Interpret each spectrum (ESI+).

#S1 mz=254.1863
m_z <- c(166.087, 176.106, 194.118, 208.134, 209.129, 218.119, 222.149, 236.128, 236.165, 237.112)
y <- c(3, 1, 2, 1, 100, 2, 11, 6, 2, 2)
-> Best ion formula, uncertain: C13H24N3O2+. (p = 0.51). Elutes at 4.0 min.
Annotated peaks: 209.129 C11H17N2O2+

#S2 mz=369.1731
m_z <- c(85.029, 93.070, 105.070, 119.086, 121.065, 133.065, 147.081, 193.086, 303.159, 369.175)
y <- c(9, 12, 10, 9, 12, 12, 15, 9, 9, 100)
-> Best ion formula, uncertain: C19H29O5S+. (p = 0.86). Elutes at 4.5 min.
Candidates for C19H28O5S [M+H]+, with the chance of each: dehydroepiandrosterone sulfate, CC12CCC3C(CC=C4CC(OS(=O)(=O)O)CCC43C)C1CCC2=O, p=0.07 | CC12CCC(OS(=O)(=O)O)C1C1CCC3=CC(=O)CCC3(C)C1CC2, p=0.03 | something else, p=0.90
Annotated peaks: 85.029 C4H5O2+ | 93.070 C7H9+ | 105.070 C8H9+ | 119.086 C9H11+ | 121.065 C8H9O+ | 133.065 C9H9O+ | 147.081 C10H11O+ | 193.086 C11H13O3+ | 303.159 C18H23O4+ | 369.175 C19H29O5S+ precursor

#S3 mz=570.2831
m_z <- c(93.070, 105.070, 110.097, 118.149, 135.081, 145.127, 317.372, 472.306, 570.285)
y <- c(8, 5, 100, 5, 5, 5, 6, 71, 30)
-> Neutral losses: H3PO4 to 472.306. Formula candidates: C28H45NO9P+ (79% of fragment height). If right, neutral C28H44NO9P, [M+H]+. Assuming C28H45NO9P+: assigned ions: 472.306 C28H42NO5+, 135.081 C9H11O+, 110.097 C7H12N+, 105.070 C8H9+, 93.070 C7H9+. Elutes at 6.0 min.

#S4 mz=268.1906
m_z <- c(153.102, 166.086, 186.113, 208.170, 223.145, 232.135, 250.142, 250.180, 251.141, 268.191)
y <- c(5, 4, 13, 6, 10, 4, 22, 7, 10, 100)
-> C15H26NO3+; most likely C15H25NO3 as [M+H]+. No structure assigned. (p = 0.72). Elutes at 3.9 min.
Annotated peaks: 166.086 C9H12NO2+ | 186.113 C9H16NO3+ | 208.170 C13H22NO+ | 250.180 C15H24NO2+ | 268.191 C15H26NO3+ precursor

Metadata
Source given for the study: environmental samples
Acquired on: Q Exactive
Material: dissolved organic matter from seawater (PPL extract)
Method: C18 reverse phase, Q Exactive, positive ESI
Extract: solid phase extraction (PPL), methanol
Setting: oxycline
Title: Lab ETNP 2017 and 2018
